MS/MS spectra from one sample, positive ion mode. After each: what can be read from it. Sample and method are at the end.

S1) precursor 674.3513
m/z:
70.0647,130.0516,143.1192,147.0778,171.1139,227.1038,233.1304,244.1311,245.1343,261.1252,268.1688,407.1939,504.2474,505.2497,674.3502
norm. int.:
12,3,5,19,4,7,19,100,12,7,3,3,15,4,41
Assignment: Tentatively CC(N)C(=O)NC(C(=O)N1CCCC1C(=O)NC(Cc1ccc(O)cc1)C(=O)N1CCCC1C(=O)NC(CCC(N)=O)C(=O)O)C(C)C or a related isomer (C32H47N7O9, [M+H]+). Estimated probability 0.51. Retention 4.0 min.
Peak formulas, by exact mass: 674.3502: precursor | 261.1252: C14H17N2O3+ | 233.1304: C13H17N2O2+ | 171.1139: C8H15N2O2+ | 147.0778: C5H11N2O3+ | 143.1192: C7H15N2O+ | 70.0647: C4H8N+
Structure candidates for C32H47N7O9 [M+H]+, most likely first: 51% CC(N)C(=O)NC(C(=O)N1CCCC1C(=O)NC(Cc1ccc(O)cc1)C(=O)N1CCCC1C(=O)NC(CCC(N)=O)C(=O)O)C(C)C | 49% none of these

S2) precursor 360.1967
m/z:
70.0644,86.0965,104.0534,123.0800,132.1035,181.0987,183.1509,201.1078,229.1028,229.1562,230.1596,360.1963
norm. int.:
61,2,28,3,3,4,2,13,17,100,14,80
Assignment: C16H30N3O4S+; most likely C16H29N3O4S as [M+H]+. No structure assigned. Estimated probability 0.89. Retention 4.1 min.
Peak formulas, by exact mass: 360.1963: precursor | 229.1562: C11H21N2O3+ | 229.1028: C10H17N2O2S+ | 201.1078: C9H17N2OS+ | 104.0534: C4H10NS+ | 70.0644: C4H8N+
Structure candidates for C16H29N3O4S [M+H]+, most likely first: 20% Met-Pro-Leu, CSCCC(N)C(=O)N1CCCC1C(=O)NC(CC(C)C)C(=O)O | 17% Met-Pro-Ile, CCC(C)C(NC(=O)C1CCCN1C(=O)C(N)CCSC)C(=O)O | 63% none of these

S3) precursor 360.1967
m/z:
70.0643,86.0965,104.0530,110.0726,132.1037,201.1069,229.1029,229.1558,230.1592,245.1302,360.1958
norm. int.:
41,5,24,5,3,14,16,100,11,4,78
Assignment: C16H30N3O4S+; most likely C16H29N3O4S as [M+H]+. No structure assigned. Estimated probability 0.88. Retention 4.1 min.
Peak formulas, by exact mass: 360.1958: precursor | 229.1558: C11H21N2O3+ | 229.1029: C10H17N2O2S+ | 201.1069: C9H17N2OS+ | 110.0726: C5H8N3+ | 104.0530: C4H10NS+ | 86.0965: C5H12N+ | 70.0643: C4H8N+
Structure candidates for C16H29N3O4S [M+H]+, most likely first: 20% Met-Pro-Leu, CSCCC(N)C(=O)N1CCCC1C(=O)NC(CC(C)C)C(=O)O | 17% Met-Pro-Ile, CCC(C)C(NC(=O)C1CCCN1C(=O)C(N)CCSC)C(=O)O | 63% none of these

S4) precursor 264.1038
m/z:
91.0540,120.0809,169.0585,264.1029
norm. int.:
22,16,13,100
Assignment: Ion formula C17H14NO2+; adduct and structure open. A better scan would help confirm this. Retention 4.1 min.

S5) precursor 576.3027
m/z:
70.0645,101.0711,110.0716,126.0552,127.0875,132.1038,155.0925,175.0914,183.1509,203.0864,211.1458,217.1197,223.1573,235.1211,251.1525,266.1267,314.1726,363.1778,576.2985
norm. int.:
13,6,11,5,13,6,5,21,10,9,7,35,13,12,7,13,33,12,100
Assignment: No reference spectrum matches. No formula scored well. By mass alone: 132.1038 C6H14NO2+, 101.0711 C4H9N2O+, 70.0645 C4H8N+. Retention 4.1 min.

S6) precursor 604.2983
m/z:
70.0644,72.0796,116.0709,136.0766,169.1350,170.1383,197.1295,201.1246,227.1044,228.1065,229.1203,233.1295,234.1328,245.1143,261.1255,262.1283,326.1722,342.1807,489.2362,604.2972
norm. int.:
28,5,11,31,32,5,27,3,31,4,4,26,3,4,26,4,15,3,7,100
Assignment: Likely beta-casochemotide-1, CC(C)C(NC(=O)C1CCCN1C(=O)C(N)Cc1ccc(O)cc1)C(=O)NC(CCC(=O)O)C(=O)N1CCCC1C(=O)O or a close isomer (C29H41N5O9, [M+H]+). Estimated probability 0.75. Retention 4.2 min.
Peak formulas, by exact mass: 604.2972: precursor | 489.2362: C24H33N4O7+ | 326.1722: C15H24N3O5+ | 261.1255: C14H17N2O3+ | 245.1143: C10H17N2O5+ | 233.1295: C13H17N2O2+ | 229.1203: C10H17N2O4+ | 227.1044: C10H15N2O4+ | 201.1246: C9H17N2O3+ | 197.1295: C10H17N2O2+ | 169.1350: C9H17N2O+ | 136.0766: C8H10NO+ | 116.0709: C5H10NO2+ | 70.0644: C4H8N+
Structure candidates for C29H41N5O9 [M+H]+, most likely first: 75% beta-casochemotide-1, CC(C)C(NC(=O)C1CCCN1C(=O)C(N)Cc1ccc(O)cc1)C(=O)NC(CCC(=O)O)C(=O)N1CCCC1C(=O)O | 25% none of these

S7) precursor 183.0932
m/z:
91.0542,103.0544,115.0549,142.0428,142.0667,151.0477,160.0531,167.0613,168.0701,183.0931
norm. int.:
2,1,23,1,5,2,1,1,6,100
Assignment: Likely Harman, Cc1nccc2c1[nH]c1ccccc12 (C12H10N2, [M+H]+). Likely class: Harmala alkaloids. Estimated probability 0.90. Retention 4.2 min.
Peak formulas, by exact mass: 183.0931: precursor | 168.0701: C11H8N2+• | 167.0613: C11H7N2+ loss of CH4 | 142.0667: C10H8N+ loss of C2H3N | 115.0549: C9H7+ loss of C3H4N2 | 103.0544: C8H7+ loss of C4H4N2 | 91.0542: C7H7+ loss of C5H4N2
Structure candidates for C12H10N2 [M+H]+, most likely first: 90% Harman, Cc1nccc2c1[nH]c1ccccc12 | 10% none of these

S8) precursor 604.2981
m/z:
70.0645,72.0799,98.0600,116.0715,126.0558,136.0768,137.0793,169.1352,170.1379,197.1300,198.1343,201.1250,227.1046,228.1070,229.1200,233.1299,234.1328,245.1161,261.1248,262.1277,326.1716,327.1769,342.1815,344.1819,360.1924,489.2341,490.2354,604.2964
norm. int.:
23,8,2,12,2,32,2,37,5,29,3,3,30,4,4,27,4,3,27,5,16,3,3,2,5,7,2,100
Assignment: Likely beta-casochemotide-1, CC(C)C(NC(=O)C1CCCN1C(=O)C(N)Cc1ccc(O)cc1)C(=O)NC(CCC(=O)O)C(=O)N1CCCC1C(=O)O or a close isomer (C29H41N5O9, [M+H]+). Estimated probability 0.77. Retention 4.2 min.
Peak formulas, by exact mass: 604.2964: precursor | 489.2341: C24H33N4O7+ | 326.1716: C15H24N3O5+ | 261.1248: C14H17N2O3+ | 245.1161: C10H17N2O5+ | 233.1299: C13H17N2O2+ | 229.1200: C10H17N2O4+ | 227.1046: C10H15N2O4+ | 201.1250: C9H17N2O3+ | 197.1300: C10H17N2O2+ | 169.1352: C9H17N2O+ | 136.0768: C8H10NO+ | 126.0558: C6H8NO2+ | 116.0715: C5H10NO2+ | 98.0600: C5H8NO+ | 72.0799: C4H10N+ | 70.0645: C4H8N+
Structure candidates for C29H41N5O9 [M+H]+, most likely first: 77% beta-casochemotide-1, CC(C)C(NC(=O)C1CCCN1C(=O)C(N)Cc1ccc(O)cc1)C(=O)NC(CCC(=O)O)C(=O)N1CCCC1C(=O)O | 23% none of these

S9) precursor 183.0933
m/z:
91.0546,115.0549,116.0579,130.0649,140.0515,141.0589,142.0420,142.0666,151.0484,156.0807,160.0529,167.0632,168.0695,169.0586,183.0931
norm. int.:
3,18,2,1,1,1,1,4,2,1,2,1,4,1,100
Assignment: Likely Harman, Cc1nccc2c1[nH]c1ccccc12 (C12H10N2, [M+H]+). Estimated probability 0.90. Retention 4.2 min.
Peak formulas, by exact mass: 183.0931: precursor | 168.0695: C11H8N2+• | 156.0807: C11H10N+ loss of HCN | 142.0666: C10H8N+ loss of C2H3N | 130.0649: C9H8N+ loss of C3H3N | 115.0549: C9H7+ loss of C3H4N2 | 91.0546: C7H7+ loss of C5H4N2
Structure candidates for C12H10N2 [M+H]+, most likely first: 90% Harman, Cc1nccc2c1[nH]c1ccccc12 | 10% none of these

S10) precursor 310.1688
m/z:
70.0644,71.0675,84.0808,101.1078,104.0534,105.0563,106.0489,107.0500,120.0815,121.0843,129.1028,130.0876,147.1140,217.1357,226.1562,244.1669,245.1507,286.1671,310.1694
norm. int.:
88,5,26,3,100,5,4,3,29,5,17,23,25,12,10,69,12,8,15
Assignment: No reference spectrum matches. No formula scored well. By mass alone: 130.0876 C6H12NO2+, 120.0815 C8H10N+, 84.0808 C5H10N+, 70.0644 C4H8N+. Retention 4.2 min.

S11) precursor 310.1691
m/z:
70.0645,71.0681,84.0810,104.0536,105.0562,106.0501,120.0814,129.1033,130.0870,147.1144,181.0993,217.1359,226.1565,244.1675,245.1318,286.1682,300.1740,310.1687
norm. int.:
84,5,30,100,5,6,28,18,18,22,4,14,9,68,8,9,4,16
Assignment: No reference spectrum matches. No formula scored well. By mass alone: 120.0814 C8H10N+, 106.0501 C3H8NO3+, 84.0810 C5H10N+, 70.0645 C4H8N+. Retention 4.3 min.

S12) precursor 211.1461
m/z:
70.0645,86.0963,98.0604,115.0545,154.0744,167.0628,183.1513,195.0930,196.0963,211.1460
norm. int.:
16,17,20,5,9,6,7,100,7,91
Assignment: Ion formula C11H19N2O2+; adduct and structure open. Retention 4.4 min.

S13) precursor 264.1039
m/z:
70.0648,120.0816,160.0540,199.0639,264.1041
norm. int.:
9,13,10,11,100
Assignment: Ion formula probably C17H14NO2+. A better scan would help confirm this. Retention 4.4 min.

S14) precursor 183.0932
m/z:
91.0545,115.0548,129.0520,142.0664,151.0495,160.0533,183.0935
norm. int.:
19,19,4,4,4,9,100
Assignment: Tentatively Harman, Cc1nccc2c1[nH]c1ccccc12 or a related isomer (C12H10N2, [M+H]+). Estimated probability 0.56. Retention 4.5 min.
Peak formulas, by exact mass: 183.0935: precursor | 142.0664: C10H8N+ loss of C2H3N | 115.0548: C9H7+ loss of C3H4N2 | 91.0545: C7H7+ loss of C5H4N2
Structure candidates for C12H10N2 [M+H]+, most likely first: 36% Harman, Cc1nccc2c1[nH]c1ccccc12 | 64% none of these

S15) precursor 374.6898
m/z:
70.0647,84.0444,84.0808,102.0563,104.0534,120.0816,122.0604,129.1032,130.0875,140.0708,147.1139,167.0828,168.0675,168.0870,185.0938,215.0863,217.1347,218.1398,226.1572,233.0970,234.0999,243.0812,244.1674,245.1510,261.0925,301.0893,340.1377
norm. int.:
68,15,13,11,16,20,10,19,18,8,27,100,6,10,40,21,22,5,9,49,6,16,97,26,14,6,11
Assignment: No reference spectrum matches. No formula scored well. By mass alone: 120.0816 C8H10N+, 102.0563 C4H8NO2+, 84.0808 C5H10N+, 84.0444 C4H6NO+, 70.0647 C4H8N+. Retention 4.5 min.

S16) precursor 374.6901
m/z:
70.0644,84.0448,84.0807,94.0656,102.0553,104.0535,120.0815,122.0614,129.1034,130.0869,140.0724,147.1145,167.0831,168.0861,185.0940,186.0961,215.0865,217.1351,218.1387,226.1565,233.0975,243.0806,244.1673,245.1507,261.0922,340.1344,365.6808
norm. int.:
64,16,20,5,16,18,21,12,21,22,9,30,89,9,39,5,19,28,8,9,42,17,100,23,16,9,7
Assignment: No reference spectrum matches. No formula scored well. By mass alone: 140.0724 C7H10NO2+, 122.0614 C7H8NO+, 120.0815 C8H10N+, 102.0553 C4H8NO2+, 84.0807 C5H10N+, 84.0448 C4H6NO+, 70.0644 C4H8N+. Retention 4.6 min.

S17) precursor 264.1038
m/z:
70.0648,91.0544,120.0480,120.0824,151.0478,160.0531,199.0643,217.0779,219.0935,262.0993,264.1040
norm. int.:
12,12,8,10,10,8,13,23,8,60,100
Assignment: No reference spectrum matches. No formula scored well. By mass alone: 91.0544 C7H7+, 70.0648 C4H8N+. Retention 4.6 min.

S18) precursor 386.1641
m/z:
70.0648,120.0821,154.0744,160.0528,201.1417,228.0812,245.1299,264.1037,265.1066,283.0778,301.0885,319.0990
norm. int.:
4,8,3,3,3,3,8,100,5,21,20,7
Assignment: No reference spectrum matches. Tentative formulas, best first: C21H25ClN3O2+ (score 0.15, explains 94%). By mass alone: 120.0821 C8H10N+. Retention 4.6 min.

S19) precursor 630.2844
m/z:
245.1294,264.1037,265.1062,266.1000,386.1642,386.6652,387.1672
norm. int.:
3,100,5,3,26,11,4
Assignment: Ion formula probably C25H45N5NaO10S+. This ion alone may not settle the call. Estimated probability 0.56. Retention 4.7 min.

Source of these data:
Species: Burkholderia
MS platform: impact
Sample: medium: LB; extract: ethyl acetate; time: 48 h; strain: Burkholderia cenocepacia J2315
Dataset: Burkholderia trimethoprim LB
